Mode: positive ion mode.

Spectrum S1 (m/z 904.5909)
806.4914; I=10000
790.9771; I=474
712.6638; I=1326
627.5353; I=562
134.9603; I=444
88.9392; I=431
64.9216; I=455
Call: Ion formula probably C47H87NO13P+. tR 725 s.

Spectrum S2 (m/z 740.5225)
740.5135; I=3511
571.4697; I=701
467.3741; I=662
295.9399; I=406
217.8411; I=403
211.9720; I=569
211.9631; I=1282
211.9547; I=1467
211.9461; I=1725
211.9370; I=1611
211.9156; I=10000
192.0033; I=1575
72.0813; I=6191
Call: Ion formula probably C41H75NO8P+. This scan alone may not settle the call. Some main peaks are unassigned, so the spectrum may be mixed. tR 719 s.

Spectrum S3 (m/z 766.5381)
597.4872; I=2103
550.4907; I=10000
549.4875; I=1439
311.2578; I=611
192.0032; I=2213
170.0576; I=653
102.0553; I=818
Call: Ion formula probably C43H77NO8P+. tR 710 s.

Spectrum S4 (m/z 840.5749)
723.6752; I=693
712.6022; I=1660
563.5030; I=10000 (C36H67O4+)
546.7875; I=5034
528.7781; I=751
515.5557; I=649 (C37H71+)
367.1682; I=473 (C19H28O5P+)
297.7659; I=574
265.9999; I=497
173.1247; I=630
77.0205; I=494
74.0009; I=506
66.9324; I=541
60.0563; I=542
Call: Ion formula probably C46H83NO10P+. tR 715 s.

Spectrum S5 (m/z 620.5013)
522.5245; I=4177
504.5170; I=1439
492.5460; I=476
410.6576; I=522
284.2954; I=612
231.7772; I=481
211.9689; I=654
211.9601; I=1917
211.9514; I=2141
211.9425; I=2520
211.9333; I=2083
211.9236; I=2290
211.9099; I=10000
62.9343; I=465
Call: The ion is C34H71NO6P+. Some main peaks are unassigned, so the spectrum may be mixed. tR 725 s.

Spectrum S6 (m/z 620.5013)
522.5243; I=10000 (C34H68NO2+ (loss of H3PO4))
504.5136; I=5996
284.2946; I=2703 (C18H38NO+)
266.2849; I=1228 (C18H36N+)
256.2634; I=1465 (C16H34NO+)
211.9662; I=427
211.9579; I=451
211.9499; I=675
211.9416; I=614
211.9149; I=8003
Call: Tentatively the lipid CerP 34:0;O2 (C34H70NO6P, [M+H]+). Confidence 0.56. tR 705 s.

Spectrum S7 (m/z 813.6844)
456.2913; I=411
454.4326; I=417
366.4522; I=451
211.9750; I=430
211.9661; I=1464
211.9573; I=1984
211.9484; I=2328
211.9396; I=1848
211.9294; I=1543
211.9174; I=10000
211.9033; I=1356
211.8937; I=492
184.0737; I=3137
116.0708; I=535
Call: Ion formula probably C47H94N2O6P+. This scan alone may not settle the call. Some main peaks are unassigned, so the spectrum may be mixed. tR 720 s.

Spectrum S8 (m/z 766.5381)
713.0367; I=535
608.3923; I=414
597.4874; I=3369
590.3813; I=3789 (C30H57NO8P+)
550.4915; I=3291
483.3680; I=1039
467.3730; I=10000 (C28H51O5+)
438.3705; I=799 (C23H53NO4P+)
354.2765; I=409 (C17H41NO4P+)
352.1525; I=441 (C14H27NO7P+)
311.2574; I=693 (C19H35O3+)
266.1515; I=489 (C11H25NO4P+)
192.0034; I=2375
170.0575; I=696 (C4H13NO4P+)
Call: Ion C43H77NO8P+, likely [M+H]+ of C43H76NO8P; structure open. Likely class: Glycerophospholipids. Confidence 0.96. tR 718 s.
Possible structures for C43H76NO8P [M+H]+ (probability): CCC=CCC=CCC=CCC=CCC=CCCCC(=O)OC(COC(=O)CCCCCCCCCCCCCCC)COP(=O)(O)OCCN(C)C (0.04); CCCCCC=CCC=CCC=CCC=CCCCC(=O)OCC(COP(=O)(O)OCCN(C)C)OC(=O)CCCCCCCC=CCCCCCC (0.03); CCC=CCC=CCC=CCC=CCCCCC(=O)OC(COC(=O)CCCCCCCC=CCCCCCCCC)COP(=O)(O)OCCN(C)C (0.03); other (0.90)

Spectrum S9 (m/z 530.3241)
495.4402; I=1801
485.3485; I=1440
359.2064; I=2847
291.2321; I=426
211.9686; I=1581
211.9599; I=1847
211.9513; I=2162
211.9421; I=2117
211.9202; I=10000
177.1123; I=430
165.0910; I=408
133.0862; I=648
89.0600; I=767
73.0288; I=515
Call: Small ions: 133.0862 C6H13O3+, 89.0600 C4H9O2+, 73.0288 C3H5O2+. Formula: undetermined. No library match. tR 722 s.

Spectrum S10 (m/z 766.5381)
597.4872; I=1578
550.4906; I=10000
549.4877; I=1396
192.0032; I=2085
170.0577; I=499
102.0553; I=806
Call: Ion formula probably C43H77NO8P+. tR 707 s.

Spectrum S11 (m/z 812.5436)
711.4850; I=1155
238.0338; I=1107
237.0332; I=2583
236.0294; I=10000
184.0735; I=620 (C5H15NO4P+)
117.0742; I=2070
116.0708; I=8545 (C5H10NO2+)
Call: Tentatively the lipid PS 38:4 (C44H78NO10P, [M+H]+). This scan alone may not settle the call. Confidence 0.69. tR 725 s.

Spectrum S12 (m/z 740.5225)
712.6732; I=1687
653.1326; I=471
571.4720; I=1580 (C37H63O4+)
549.4864; I=492
483.3674; I=908
467.3711; I=1772
459.2480; I=1798
433.2324; I=2329
425.8499; I=443
192.0404; I=457
192.0031; I=5845
130.0489; I=468
73.0845; I=662
72.0814; I=10000 (C4H10N+)
Call: Ion formula probably C41H75NO8P+. Confidence 0.58. tR 714 s.

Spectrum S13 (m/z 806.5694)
576.5066; I=10000
575.5031; I=1628 (C37H67O4+)
184.0733; I=2847 (C5H15NO4P+)
117.0741; I=742
116.0708; I=6514 (C5H10NO2+)
Call: Ion formula probably C46H81NO8P+. Likely class: Glycerophospholipids. Confidence 0.76. tR 727 s.

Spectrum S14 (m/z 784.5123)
784.5061; I=950 (C42H75NO10P+ precursor)
712.7839; I=821
236.0295; I=10000
207.9984; I=1788
184.0736; I=1638 (C5H15NO4P+)
116.0708; I=8423 (C5H10NO2+)
Call: Likely the lipid PS 36:4 (C42H74NO10P, [M+H]+). This scan alone may not settle the call. Confidence 0.87. tR 728 s.

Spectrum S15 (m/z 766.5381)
712.9267; I=720
597.4871; I=10000
590.3816; I=2783 (C30H57NO8P+)
553.5002; I=506
550.4904; I=7388
549.4892; I=622 (C35H65O4+)
483.3664; I=480
467.3731; I=9390 (C28H51O5+)
459.2477; I=1531
438.3696; I=552
311.2577; I=2174 (C19H35O3+)
192.0033; I=4487
170.0577; I=3250 (C4H13NO4P+)
72.0813; I=2825 (C4H10N+)
Call: Ion C43H77NO8P+, likely [M+H]+ of C43H76NO8P; structure open. Likely class: Glycerophospholipids. Confidence 0.95. tR 723 s.
Possible structures for C43H76NO8P [M+H]+ (probability): CCC=CCC=CCC=CCC=CCC=CCCCC(=O)OC(COC(=O)CCCCCCCCCCCCCCC)COP(=O)(O)OCCN(C)C (0.04); CCCCCC=CCC=CCC=CCC=CCCCC(=O)OCC(COP(=O)(O)OCCN(C)C)OC(=O)CCCCCCCC=CCCCCCC (0.03); CCC=CCC=CCC=CCC=CCCCCC(=O)OC(COC(=O)CCCCCCCC=CCCCCCCCC)COP(=O)(O)OCCN(C)C (0.03); other (0.90)

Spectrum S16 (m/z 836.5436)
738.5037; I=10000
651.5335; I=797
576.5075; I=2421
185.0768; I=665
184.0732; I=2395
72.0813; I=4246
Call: Ion formula probably C46H79NO10P+. tR 704 s.

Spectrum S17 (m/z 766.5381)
712.6117; I=548
597.4875; I=10000
550.4902; I=1442
549.4858; I=857
467.3730; I=765 (C28H51O5+)
313.2734; I=2397 (C19H37O3+)
192.0032; I=1812
170.0576; I=2681 (C4H13NO4P+)
72.0814; I=1246 (C4H10N+)
Call: [M+H]+ of C43H76NO8P; a weak lead is CCC=CCC=CCC=CCC=CCC=CCCCC(=O)OCC(COP(=O)(O)OCCN(C)C)OC(=O)CCCCCCCCCCCCCCC or something close to it. Likely class: Glycerophospholipids. Confidence 0.53. tR 727 s.
Possible structures for C43H76NO8P [M+H]+ (probability): CCC=CCC=CCC=CCC=CCC=CCCCC(=O)OCC(COP(=O)(O)OCCN(C)C)OC(=O)CCCCCCCCCCCCCCC (0.19); CCC=CCC=CCC=CCC=CCC=CCCCC(=O)OC(COC(=O)CCCCCCCCCCCCCCC)COP(=O)(O)OCCN(C)C (0.17); CCCCCC=CCC=CCC=CCCCCC(=O)OC(COC(=O)CCCCCCCC=CCC=CCCCCC)COP(=O)(O)OCCN(C)C (0.10); CCCCC=CCCCCCCCC(=O)OC(COC(=O)CCCCCC=CCC=CCC=CCC=CCCCCC)COP(=O)(O)OCCN(C)C (0.04); CCCCC=CCCCCCCCC(=O)OCC(COP(=O)(O)OCCN(C)C)OC(=O)CCCCCC=CCC=CCC=CCC=CCCCCC (0.03); other (0.47)

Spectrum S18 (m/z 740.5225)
599.4933; I=1008
571.4725; I=1184 (C37H63O4+)
467.3720; I=1243
459.2480; I=948
211.9208; I=3828
211.9073; I=1211
192.0395; I=784
192.0032; I=5625
73.0846; I=2373
72.0813; I=10000 (C4H10N+)
Call: Ion formula probably C41H75NO8P+. Confidence 0.58. tR 711 s.

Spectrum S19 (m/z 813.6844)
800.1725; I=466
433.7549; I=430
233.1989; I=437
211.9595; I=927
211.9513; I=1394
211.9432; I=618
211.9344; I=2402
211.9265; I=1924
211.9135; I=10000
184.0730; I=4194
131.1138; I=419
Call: Ion formula probably C47H94N2O6P+. Some main peaks are unassigned, so the spectrum may be mixed. tR 704 s.

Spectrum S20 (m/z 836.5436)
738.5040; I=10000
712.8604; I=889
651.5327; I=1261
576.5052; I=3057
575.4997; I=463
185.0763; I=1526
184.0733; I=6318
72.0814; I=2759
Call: Ion formula probably C46H79NO10P+. tR 708 s.

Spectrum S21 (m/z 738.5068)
738.5037; I=5601 (C41H73NO8P+ precursor)
597.4872; I=1137 (C39H65O4+)
192.0394; I=654
72.0813; I=10000 (C4H10N+)
Call: Likely the lipid PE 36:5 (C41H72NO8P, [M+H]+). Confidence 0.71. tR 712 s.

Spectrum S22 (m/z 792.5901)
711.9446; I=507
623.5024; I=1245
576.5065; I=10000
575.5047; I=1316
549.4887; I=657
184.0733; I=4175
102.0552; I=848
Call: Ion formula probably C46H83NO7P+. tR 705 s.

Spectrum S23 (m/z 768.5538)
712.9814; I=721
712.9070; I=590
709.4195; I=1636
599.4937; I=6343
598.4893; I=1359
552.4976; I=10000 (C34H66NO4+)
552.4537; I=487 (C33H63NO3P+)
551.4941; I=4304
550.4904; I=4119
194.0074; I=542
192.0031; I=5732
184.0733; I=3689 (C5H15NO4P+)
170.0575; I=2112 (C4H13NO4P+)
162.9559; I=707
Call: Ion formula probably C43H79NO8P+. tR 710 s.

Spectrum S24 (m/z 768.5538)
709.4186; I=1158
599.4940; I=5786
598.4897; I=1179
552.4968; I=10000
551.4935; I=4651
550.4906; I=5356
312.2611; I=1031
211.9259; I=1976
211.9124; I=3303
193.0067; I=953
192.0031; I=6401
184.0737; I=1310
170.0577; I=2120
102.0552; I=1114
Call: Ion formula probably C43H79NO8P+. tR 706 s.

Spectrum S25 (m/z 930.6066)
737.4235; I=1663 (C36H66O13P+)
734.4601; I=1918 (C37H69NO11P+)
712.6922; I=902
511.3980; I=4707
495.4040; I=10000 (C30H55O5+)
341.3049; I=406 (C21H41O3+)
Call: Tentatively the lipid PI 40:5 (C49H85O13P, [M+NH4]+). Confidence 0.61. tR 703 s.

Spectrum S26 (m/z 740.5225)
571.4709; I=627
192.0395; I=580
192.0032; I=2783
73.0847; I=1738
72.0813; I=10000 (C4H10N+)
Call: Ion formula probably C41H75NO8P+. Confidence 0.58. tR 707 s.

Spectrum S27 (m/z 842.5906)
712.6823; I=1354
565.5117; I=734
501.1512; I=638
392.7062; I=648
305.3391; I=638
184.0733; I=10000 (C5H15NO4P+)
94.0791; I=550
85.0623; I=612
77.0413; I=739
73.9320; I=603
66.9921; I=565
64.9516; I=692
Call: Ion formula probably C46H85NO10P+. Confidence 0.75. tR 715 s.

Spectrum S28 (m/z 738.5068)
738.5044; I=5757 (C41H73NO8P+ precursor)
623.5035; I=2571 (C37H70NO4P+•)
313.2740; I=541 (C19H37O3+)
192.0397; I=815
155.0106; I=499 (C3H8O5P+)
72.0813; I=10000 (C4H10N+)
Call: Tentatively the lipid PE 36:5 (C41H72NO8P, [M+H]+). Confidence 0.70. tR 720 s.

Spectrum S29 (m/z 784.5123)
774.9332; I=540
712.7921; I=1973
599.4995; I=2281
577.5094; I=931
524.4755; I=717
522.1594; I=476
354.8939; I=580
319.3608; I=549
297.1343; I=599 (C15H21O6+)
210.0029; I=803
209.0017; I=834
207.9982; I=10000
184.0733; I=949 (C5H15NO4P+)
112.0370; I=487
Call: Ion formula probably C42H75NO10P+. Likely class: Glycerophospholipids. This scan alone may not settle the call. Confidence 0.85. tR 707 s.

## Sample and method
Species: Saccharomyces cerevisiae
Mass spectrometer: Q Exactive
Study design: Targeted lipidomics validation of LipidCreator transition lists in a yeast lipid matrix. Target lipids were spiked into Saccharomyces cerevisiae extract alongside decoy lipids to assess true and false identifications. No experimental group comparison is designed.
Material: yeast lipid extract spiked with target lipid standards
Method: LC-MS PRM, Q Exactive HF, C18 reverse phase
Project: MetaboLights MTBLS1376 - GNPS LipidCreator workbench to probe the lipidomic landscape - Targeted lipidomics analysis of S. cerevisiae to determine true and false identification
